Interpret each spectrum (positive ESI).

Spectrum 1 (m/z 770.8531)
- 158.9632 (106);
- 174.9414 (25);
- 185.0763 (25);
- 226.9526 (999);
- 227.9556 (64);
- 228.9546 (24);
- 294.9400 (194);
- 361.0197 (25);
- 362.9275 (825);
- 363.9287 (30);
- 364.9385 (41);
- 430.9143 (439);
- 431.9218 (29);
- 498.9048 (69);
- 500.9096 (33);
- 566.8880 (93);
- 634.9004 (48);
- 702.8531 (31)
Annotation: Probably not a sample metabolite as such: salt cluster ion, C11H7O18F6Na10+. tR 754 s.

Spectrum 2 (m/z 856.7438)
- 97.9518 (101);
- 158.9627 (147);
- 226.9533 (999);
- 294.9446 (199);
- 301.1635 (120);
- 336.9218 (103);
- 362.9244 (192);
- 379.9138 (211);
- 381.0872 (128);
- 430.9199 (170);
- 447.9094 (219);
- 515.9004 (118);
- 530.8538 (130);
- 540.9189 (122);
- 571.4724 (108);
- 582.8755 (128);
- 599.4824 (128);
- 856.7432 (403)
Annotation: Main product ions: 571.4724 C37H63O4+, 301.1635 C15H25O6+. Ion formula probably C54H98NO6+. Some main peaks are unassigned, so the spectrum may be mixed. tR 760 s.

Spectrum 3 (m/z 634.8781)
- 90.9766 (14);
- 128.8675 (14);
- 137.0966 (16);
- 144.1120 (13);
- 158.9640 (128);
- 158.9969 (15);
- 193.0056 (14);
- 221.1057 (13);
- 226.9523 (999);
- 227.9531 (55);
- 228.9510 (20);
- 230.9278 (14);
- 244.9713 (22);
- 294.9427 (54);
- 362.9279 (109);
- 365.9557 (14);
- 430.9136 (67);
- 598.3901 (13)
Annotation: Likely inorganic or metal-containing ion. tR 761 s.

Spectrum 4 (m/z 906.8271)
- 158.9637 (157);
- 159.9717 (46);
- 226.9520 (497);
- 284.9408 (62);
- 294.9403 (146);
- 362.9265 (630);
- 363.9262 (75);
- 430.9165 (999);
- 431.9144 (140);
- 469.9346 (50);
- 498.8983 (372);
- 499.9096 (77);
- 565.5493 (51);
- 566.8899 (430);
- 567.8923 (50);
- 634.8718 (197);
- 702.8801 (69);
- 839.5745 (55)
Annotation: Probably not a sample metabolite as such: salt cluster ion, C13H13O26Na14+. tR 761 s.

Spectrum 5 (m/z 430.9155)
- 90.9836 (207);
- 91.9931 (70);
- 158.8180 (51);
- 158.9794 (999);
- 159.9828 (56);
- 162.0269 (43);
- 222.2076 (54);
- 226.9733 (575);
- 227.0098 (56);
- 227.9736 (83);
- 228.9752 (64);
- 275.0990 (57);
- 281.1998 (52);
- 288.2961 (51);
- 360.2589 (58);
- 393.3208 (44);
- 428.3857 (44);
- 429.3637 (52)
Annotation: Likely inorganic or metal-containing ion. tR 778 s.

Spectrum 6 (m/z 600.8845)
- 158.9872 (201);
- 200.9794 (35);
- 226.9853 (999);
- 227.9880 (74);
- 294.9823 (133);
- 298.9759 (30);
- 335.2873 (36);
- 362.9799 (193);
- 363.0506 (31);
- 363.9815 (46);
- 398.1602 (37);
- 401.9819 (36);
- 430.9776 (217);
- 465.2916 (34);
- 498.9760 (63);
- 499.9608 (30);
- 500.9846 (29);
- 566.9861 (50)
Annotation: Likely inorganic or metal-containing ion. tR 782 s.

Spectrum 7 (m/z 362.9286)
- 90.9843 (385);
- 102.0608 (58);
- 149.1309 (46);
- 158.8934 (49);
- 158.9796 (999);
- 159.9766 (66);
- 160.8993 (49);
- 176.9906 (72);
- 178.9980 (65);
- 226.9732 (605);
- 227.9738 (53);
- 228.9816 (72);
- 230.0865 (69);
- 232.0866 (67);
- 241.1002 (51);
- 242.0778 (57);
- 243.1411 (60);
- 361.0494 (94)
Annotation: Likely inorganic or metal-containing ion. A better scan would help confirm this. tR 787 s.

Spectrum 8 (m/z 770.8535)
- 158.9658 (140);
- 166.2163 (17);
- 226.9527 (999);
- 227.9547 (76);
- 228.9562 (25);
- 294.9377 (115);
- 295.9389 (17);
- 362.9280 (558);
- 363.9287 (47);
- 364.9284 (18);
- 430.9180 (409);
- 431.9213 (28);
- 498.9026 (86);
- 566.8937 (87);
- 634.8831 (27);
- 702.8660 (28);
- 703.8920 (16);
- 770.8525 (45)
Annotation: Probably not a sample metabolite as such: salt cluster ion, C11H7O18F6Na10+. tR 790 s.

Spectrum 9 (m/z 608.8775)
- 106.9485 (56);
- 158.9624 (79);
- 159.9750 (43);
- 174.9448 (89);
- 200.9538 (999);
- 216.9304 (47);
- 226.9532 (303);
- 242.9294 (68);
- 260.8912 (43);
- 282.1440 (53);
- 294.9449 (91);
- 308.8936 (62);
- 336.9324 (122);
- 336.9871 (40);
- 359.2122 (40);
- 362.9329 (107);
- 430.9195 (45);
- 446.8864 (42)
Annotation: Likely inorganic or metal-containing ion. A better scan would help confirm this. tR 792 s.

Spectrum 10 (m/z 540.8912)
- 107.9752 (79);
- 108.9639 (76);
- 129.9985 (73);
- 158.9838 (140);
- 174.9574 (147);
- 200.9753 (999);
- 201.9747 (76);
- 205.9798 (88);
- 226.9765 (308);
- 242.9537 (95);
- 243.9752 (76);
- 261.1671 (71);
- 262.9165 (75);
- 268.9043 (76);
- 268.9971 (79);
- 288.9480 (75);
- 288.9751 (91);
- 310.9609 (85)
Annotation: Likely inorganic or metal-containing ion. A better scan would help confirm this. tR 793 s.

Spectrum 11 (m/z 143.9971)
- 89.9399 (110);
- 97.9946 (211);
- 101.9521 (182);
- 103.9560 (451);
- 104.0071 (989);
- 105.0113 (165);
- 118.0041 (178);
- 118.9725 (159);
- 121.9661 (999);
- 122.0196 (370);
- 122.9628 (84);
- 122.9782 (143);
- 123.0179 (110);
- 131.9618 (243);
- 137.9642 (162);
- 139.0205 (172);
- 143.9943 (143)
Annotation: Likely inorganic or metal-containing ion. tR 805 s.

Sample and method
Source given for the study: Scleractinia
Mass spectrometer: maXis
Preparation in this study: Scrapings from ARMS units extracted and analysed by LC-MS/MS on a Bruker maXis qTOF.
Sample metadata: material: ARMS unit scrapings; method: maXis qTOF LC-MS; setting: coral reef with pH gradient, Papua New Guinea
Data set: Papua New Guinea pH gradient ARMS
MassIVE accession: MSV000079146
